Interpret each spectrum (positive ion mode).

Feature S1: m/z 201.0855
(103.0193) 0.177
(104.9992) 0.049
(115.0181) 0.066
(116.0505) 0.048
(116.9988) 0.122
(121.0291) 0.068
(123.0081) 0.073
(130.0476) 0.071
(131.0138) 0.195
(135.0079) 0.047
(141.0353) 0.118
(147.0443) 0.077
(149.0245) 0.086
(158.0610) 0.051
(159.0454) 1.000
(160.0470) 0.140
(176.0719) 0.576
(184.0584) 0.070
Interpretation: Ion formula C8H13N2O4+; adduct and structure open. Another ion of the same compound would help confirm this. Much of the strong signal is not assigned to this ion. Retention time: 8.4 min. Energy setting: 14.

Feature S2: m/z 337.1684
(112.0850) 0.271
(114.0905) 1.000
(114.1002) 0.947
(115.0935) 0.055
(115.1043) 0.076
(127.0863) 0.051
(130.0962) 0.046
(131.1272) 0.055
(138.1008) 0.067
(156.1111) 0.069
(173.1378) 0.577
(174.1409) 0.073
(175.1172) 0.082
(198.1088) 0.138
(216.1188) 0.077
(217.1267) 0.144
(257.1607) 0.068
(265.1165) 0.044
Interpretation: Small ions: 173.1378 C7H17N4O+, 156.1111 C7H14N3O+, 138.1008 C7H12N3+, 131.1272 C5H15N4+, 127.0863 C6H11N2O+. Formula: undetermined. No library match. Retention time: 8.4 min. Energy setting: 25.

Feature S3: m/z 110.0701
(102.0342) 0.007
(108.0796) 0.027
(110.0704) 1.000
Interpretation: Ion formula C5H8N3+; adduct and structure open. Possibly formed in the source. Retention time: 8.4 min. Energy setting: 6.

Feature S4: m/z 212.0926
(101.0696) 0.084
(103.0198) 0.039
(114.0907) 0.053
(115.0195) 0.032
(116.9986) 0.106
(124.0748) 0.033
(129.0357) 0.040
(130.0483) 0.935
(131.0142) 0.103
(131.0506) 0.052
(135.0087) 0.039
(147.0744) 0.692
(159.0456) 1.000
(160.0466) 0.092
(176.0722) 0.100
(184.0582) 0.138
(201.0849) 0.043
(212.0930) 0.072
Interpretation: Neutral losses: 2 H2O to 176.0722. Small ions: 114.0907 C6H12NO+. Formula: undetermined. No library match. Retention time: 8.5 min. Energy setting: 14.5.

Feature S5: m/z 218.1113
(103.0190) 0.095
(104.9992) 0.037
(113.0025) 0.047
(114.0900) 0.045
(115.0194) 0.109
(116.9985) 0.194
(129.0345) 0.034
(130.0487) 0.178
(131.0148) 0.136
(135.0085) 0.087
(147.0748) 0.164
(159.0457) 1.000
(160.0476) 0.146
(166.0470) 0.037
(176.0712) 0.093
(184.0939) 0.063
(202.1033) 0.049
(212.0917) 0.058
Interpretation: Ion formula C8H16N3O4+; adduct and structure open. A better scan would help confirm this. Much of the strong signal is not assigned to this ion. Retention time: 8.6 min. Energy setting: 15.

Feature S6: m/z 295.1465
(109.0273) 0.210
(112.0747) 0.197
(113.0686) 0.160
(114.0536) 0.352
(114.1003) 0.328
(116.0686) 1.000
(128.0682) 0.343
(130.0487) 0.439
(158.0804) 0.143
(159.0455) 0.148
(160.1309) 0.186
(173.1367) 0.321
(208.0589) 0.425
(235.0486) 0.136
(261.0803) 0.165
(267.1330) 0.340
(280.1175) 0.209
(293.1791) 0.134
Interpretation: Small ions: 114.0536 C5H8NO2+. Formula: undetermined. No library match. Retention time: 8.6 min. Energy setting: 21.

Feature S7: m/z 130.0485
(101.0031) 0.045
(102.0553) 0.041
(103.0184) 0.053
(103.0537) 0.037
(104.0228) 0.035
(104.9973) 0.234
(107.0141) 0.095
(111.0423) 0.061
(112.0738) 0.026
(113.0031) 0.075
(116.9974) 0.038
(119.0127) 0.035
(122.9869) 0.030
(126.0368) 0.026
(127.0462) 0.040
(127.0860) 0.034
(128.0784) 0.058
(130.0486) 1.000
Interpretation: Ion formula C5H8NO3+; adduct and structure open. A better scan would help confirm this. Retention time: 8.6 min. Energy setting: 8.

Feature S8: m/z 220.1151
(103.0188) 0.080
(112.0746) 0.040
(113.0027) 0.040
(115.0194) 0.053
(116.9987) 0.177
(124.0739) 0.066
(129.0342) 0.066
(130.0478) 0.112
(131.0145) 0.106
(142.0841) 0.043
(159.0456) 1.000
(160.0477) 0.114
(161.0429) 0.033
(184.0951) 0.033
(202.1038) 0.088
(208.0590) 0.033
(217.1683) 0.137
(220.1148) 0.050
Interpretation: Best ion formula, uncertain: C9H18NO5+. A better scan would help confirm this. Much of the strong signal is not assigned to this ion. Retention time: 8.6 min. Energy setting: 15.

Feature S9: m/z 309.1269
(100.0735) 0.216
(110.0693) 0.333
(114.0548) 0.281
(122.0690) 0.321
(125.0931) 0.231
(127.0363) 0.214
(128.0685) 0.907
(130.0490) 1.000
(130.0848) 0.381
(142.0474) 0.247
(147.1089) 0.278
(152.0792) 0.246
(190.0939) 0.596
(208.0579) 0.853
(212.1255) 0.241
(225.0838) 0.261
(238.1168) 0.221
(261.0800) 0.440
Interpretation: Ion formula C11H21N2O8+; adduct and structure open. A better scan would help confirm this. Retention time: 8.7 min. Energy setting: 22.

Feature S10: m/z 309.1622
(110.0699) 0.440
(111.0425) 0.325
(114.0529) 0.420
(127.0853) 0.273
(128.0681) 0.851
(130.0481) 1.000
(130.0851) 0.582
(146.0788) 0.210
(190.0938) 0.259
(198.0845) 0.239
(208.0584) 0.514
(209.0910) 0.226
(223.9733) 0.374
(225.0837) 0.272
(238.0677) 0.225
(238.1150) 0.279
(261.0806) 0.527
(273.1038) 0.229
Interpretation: Small ions: 130.0481 C5H8NO3+, 110.0699 C5H8N3+. Possible markers: 110.0699 (histidine immonium). Formula: undetermined. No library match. The spectrum may be mixed. Retention time: 8.7 min. Energy setting: 22.

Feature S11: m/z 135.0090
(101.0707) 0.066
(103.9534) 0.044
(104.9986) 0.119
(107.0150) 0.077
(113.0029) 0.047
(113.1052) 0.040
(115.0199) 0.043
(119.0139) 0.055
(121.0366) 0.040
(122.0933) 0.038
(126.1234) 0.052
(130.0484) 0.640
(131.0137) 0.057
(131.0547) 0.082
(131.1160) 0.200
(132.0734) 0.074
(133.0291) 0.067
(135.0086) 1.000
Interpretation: Neutral losses: CO to 107.0150, CH2O to 104.9986. Formula: undetermined. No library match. Retention time: 8.8 min. Energy setting: 8.

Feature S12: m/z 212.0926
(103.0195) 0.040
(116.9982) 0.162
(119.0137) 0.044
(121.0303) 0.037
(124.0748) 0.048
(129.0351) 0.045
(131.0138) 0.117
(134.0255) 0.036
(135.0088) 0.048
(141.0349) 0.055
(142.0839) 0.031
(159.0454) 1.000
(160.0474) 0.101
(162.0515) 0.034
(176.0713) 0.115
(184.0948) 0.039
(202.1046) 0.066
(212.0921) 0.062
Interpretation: Neutral losses: 2 H2O to 176.0713. Tentative formulas, best first: C7H18NO4S+, score 0.29. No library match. Retention time: 8.8 min. Energy setting: 14.5.

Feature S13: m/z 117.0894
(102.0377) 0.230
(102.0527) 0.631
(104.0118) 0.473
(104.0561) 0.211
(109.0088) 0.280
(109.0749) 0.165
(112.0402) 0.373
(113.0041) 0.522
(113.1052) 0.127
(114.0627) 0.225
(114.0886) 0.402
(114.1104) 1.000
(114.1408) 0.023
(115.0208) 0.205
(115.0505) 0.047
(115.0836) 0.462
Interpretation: Best ion formula, uncertain: C6H13O2+. Possibly formed in the source. Retention time: 8.9 min. Energy setting: 6.9.

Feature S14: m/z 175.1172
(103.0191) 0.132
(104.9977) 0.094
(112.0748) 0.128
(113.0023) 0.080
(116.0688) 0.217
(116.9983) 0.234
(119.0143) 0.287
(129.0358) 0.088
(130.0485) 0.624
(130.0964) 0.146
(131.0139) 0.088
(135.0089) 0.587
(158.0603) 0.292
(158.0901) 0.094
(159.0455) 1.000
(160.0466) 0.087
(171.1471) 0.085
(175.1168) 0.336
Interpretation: Best ion formula, uncertain: C6H15N4O2+. Much of the strong signal is not assigned to this ion. Retention time: 8.9 min. Energy setting: 12.

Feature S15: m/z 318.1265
(100.0738) 0.169
(109.0612) 0.178
(110.0697) 0.823 <C5H8N3+>
(111.0538) 0.283 <C5H7N2O+>
(112.0864) 0.259 <C5H10N3+>
(122.0683) 0.201
(125.0929) 0.198
(130.0483) 0.293 <C5H8NO3+>
(152.0791) 0.171
(154.0960) 1.000 <C7H12N3O+>
(155.1002) 0.166
(156.0746) 0.490 <C6H10N3O2+>
(190.0952) 0.566 <C10H12N3O+>
(198.0841) 0.152
(208.0579) 0.186 <C10H10NO4+>
(220.1040) 0.160
(223.9742) 0.170
(238.1141) 0.482
Interpretation: Best ion formula, uncertain: C12H20N3O7+. Retention time: 8.9 min. Energy setting: 23.
Possible structures for C12H19N3O7 [M+H]+ (probability): O=C(O)C(Cc1cnc[nH]1)NC1OC(CO)C(O)C(O)C1O (0.18); N-(1-Deoxy-1-fructosyl)histidine, O=C(O)C(Cc1c[nH]cn1)NCC1(O)OC(CO)C(O)C1O (0.17); other (0.65)

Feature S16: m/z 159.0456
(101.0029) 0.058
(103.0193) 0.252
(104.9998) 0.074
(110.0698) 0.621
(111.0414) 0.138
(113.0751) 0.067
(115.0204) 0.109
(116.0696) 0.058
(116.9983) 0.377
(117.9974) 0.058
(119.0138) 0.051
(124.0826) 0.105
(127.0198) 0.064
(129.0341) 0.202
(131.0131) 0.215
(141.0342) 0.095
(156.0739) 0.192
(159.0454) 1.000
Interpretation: Neutral losses: H2O to 141.0342, CH2O to 129.0341, C3H6 to 116.9983, CH4S to 111.0414. Small ions: 110.0698 C5H8N3+. Possible markers: 110.0698 (histidine immonium). Formula: undetermined. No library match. Retention time: 9.0 min. Energy setting: 10.

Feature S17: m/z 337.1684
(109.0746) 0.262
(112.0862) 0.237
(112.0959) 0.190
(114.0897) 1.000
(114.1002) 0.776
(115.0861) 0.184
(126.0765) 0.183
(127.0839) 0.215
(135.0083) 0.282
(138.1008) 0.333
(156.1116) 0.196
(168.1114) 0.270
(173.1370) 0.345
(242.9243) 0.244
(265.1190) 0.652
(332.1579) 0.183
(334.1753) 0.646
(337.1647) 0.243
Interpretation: Small ions: 168.1114 C8H14N3O+, 156.1116 C7H14N3O+, 138.1008 C7H12N3+, 115.0861 C5H11N2O+, 109.0746 C6H9N2+. Formula: undetermined. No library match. Retention time: 9.0 min. Energy setting: 25.

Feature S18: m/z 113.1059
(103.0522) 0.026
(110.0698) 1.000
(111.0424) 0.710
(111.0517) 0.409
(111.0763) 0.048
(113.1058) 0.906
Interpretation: Best ion formula, uncertain: C6H13N2+. Possibly formed in the source. Much of the strong signal is not assigned to this ion. Retention time: 9.1 min. Energy setting: 7.

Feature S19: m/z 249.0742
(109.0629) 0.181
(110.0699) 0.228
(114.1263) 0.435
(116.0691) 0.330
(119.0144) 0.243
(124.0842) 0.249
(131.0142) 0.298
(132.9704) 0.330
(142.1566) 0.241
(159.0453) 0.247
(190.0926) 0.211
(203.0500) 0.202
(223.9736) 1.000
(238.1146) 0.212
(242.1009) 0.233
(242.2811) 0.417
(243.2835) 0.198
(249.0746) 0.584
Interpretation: Small ions: 116.0691 C5H10NO2+, 110.0699 C5H8N3+. Possible markers: 110.0699 (histidine immonium). Formula: undetermined. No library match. Retention time: 9.1 min. Energy setting: 17.

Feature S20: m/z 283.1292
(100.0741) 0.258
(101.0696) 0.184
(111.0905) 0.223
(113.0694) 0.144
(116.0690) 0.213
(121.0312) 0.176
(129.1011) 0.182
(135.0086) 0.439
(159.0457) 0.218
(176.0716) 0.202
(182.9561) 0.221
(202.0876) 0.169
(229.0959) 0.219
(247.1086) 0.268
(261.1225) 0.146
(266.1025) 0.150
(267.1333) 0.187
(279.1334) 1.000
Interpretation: Reads as metal adduct ion. Retention time: 9.1 min. Energy setting: 20.

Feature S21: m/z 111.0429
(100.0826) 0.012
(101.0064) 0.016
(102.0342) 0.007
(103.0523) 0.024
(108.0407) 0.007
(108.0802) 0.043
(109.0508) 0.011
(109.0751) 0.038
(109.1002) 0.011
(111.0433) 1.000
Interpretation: Best ion formula, uncertain: C6H7O2+. Possibly formed in the source. Retention time: 9.1 min. Energy setting: 6.

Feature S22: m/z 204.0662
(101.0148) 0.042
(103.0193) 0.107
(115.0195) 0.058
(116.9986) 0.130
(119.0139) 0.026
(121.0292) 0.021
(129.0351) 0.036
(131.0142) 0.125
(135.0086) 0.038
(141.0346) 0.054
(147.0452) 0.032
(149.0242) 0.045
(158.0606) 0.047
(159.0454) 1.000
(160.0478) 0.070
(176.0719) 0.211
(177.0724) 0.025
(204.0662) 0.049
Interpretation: Neutral losses: CO to 176.0719, CH3NO to 159.0454. Tentative formulas, best first: C8H14NO3S+, score 0.26. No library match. Retention time: 9.1 min. Energy setting: 14.

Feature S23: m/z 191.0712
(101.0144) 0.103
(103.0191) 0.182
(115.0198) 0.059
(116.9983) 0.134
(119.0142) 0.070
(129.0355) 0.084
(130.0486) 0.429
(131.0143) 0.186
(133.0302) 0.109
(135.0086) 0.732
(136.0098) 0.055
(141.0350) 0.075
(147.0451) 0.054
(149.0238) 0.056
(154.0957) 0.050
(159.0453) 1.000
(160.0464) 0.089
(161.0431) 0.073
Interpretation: Reads as iron adduct ion (FeC7H19O2+). Retention time: 9.1 min. Energy setting: 13.

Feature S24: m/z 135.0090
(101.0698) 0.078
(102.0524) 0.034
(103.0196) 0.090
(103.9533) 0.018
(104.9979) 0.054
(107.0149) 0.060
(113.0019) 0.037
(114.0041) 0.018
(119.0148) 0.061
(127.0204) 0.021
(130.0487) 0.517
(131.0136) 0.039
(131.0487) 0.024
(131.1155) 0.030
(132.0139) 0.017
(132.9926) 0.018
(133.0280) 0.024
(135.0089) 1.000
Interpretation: Neutral losses: CO to 107.0149, CH2O to 104.9979. Formula: undetermined. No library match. Retention time: 9.1 min. Energy setting: 8.

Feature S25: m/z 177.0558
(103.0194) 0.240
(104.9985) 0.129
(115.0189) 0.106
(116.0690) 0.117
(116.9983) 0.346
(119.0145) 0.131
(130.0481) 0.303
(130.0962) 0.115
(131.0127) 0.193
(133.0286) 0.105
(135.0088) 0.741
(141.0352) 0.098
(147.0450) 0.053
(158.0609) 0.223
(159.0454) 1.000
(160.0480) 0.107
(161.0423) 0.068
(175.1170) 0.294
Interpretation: Reads as iron adduct ion (FeC6H17O2+). Retention time: 9.1 min. Energy setting: 11.7.

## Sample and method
Organism: Homo sapiens
MS platform: Agilent 6550 QTOF
Material: follicular fluid
Method: HILIC positive mode
Run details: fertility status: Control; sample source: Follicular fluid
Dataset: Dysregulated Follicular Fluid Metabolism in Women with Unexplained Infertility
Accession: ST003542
